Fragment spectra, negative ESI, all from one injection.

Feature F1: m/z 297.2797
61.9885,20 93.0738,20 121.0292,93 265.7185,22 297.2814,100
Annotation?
Ion formula probably C19H37O2-. The spectrum may be mixed. It comes off at 22.6 min. CE 30.

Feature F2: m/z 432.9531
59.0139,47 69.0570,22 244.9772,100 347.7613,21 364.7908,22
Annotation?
Likely inorganic or metal-containing ion. (p = 0.65) The spectrum may be mixed. It comes off at 22.6 min. CE 30.

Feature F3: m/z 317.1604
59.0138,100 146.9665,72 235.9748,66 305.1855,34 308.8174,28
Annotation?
Ion formula probably C15H25O7-. This scan alone may not settle the call. Some main peaks are unassigned, so the spectrum may be mixed. The spectrum may be mixed. It comes off at 22.6 min. CE 30.

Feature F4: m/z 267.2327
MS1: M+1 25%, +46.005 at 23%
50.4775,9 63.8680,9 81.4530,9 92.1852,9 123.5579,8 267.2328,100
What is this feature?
Ion formula probably C17H31O2-. This scan alone may not settle the call. It comes off at 22.6 min. CE 30.

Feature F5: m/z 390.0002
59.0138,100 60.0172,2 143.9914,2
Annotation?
Probably not a sample metabolite as such: salt cluster ion, C8H12NO11Na4-. (p = 0.97) The spectrum may be mixed. It comes off at 22.6 min. CE 30.

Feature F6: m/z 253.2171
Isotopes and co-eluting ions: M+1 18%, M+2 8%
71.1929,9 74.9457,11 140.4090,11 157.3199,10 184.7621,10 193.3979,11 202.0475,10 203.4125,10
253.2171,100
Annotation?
Ion formula probably C16H29O2-. This scan alone may not settle the call. It comes off at 22.6 min. CE 30.

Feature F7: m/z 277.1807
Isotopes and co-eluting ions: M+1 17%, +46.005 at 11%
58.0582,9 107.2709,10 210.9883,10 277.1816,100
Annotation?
Ion formula C17H25O3-; adduct and structure open. This scan alone may not settle the call. It comes off at 22.6 min. CE 30.

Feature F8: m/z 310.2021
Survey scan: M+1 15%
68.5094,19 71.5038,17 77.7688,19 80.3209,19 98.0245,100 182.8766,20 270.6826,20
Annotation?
Ion formula C17H28NO4-; adduct and structure open. This scan alone may not settle the call. Some main peaks are unassigned, so the spectrum may be mixed. It comes off at 22.6 min. CE 30.

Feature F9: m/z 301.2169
59.0138,17[C2H3O2-] 72.9930,10 121.0293,100[C7H5O2-] 122.8498,8 179.0483,9 209.9207,9 265.0226,9 301.2177,15[C20H29O2- precursor]
Annotation?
Ion formula C20H29O2-; adduct and structure open. This scan alone may not settle the call. (p = 0.97) The spectrum may be mixed. It comes off at 22.6 min. CE 30.

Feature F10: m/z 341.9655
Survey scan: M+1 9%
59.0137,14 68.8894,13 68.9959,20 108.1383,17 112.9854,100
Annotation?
Likely inorganic or metal-containing ion. This scan alone may not settle the call. (p = 0.78). It comes off at 22.6 min. CE 30.

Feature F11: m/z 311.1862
61.9885,21 94.9117,24 223.2065,100[C15H27O- loss of C2O4] 267.1969,43[C16H27O3- loss of CO2]
Annotation?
Ion formula probably C17H27O5-. (p = 0.61) The spectrum may be mixed. It comes off at 22.7 min. CE 30.

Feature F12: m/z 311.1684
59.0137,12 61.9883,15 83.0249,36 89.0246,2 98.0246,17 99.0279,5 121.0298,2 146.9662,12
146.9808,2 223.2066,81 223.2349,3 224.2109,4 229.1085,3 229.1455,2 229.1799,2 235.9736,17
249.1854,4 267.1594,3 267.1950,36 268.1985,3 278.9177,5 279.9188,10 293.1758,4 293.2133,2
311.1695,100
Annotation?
Not annotated. The spectrum may be mixed. It comes off at 22.7 min. CE 30.

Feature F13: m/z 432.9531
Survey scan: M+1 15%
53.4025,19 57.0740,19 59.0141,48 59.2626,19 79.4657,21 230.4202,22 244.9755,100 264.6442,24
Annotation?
Likely inorganic or metal-containing ion. This scan alone may not settle the call. (p = 0.78). It comes off at 22.7 min. CE 30.

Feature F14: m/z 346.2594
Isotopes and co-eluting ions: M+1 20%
57.7072,7 59.0137,100[C2H3O2-] 66.8873,6 70.8312,8 183.5091,6 235.9743,17
What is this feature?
Ion formula C18H36NO5-; adduct and structure open. (p = 0.97). It comes off at 22.7 min. CE 30.

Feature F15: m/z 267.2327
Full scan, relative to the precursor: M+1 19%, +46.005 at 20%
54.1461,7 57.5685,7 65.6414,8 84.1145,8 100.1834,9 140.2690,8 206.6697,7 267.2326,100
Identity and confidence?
Ion formula probably C17H31O2-. This scan alone may not settle the call. It comes off at 22.7 min. CE 30.

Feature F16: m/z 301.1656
59.0140,18[C2H3O2-] 121.0293,100[C7H5O2-]
Identity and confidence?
Ion formula probably C15H25O6-. This scan alone may not settle the call. (p = 0.83) The spectrum may be mixed. It comes off at 22.7 min. CE 30.

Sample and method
Organism or sample type: Caenorhabditis elegans
Instrument: Thermo Orbitrap ID-X Tribrid
Study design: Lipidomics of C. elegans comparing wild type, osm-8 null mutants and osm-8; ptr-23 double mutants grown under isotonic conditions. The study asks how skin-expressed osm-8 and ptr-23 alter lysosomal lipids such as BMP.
Medium: NGM plates with OP50, 51 mM NaCl
Time: day 1 adult
Material: whole worms (day 1 adults)
Genotype: osm-8(dr170) mutant
Method: negative mode lipidomics, C18
Dataset: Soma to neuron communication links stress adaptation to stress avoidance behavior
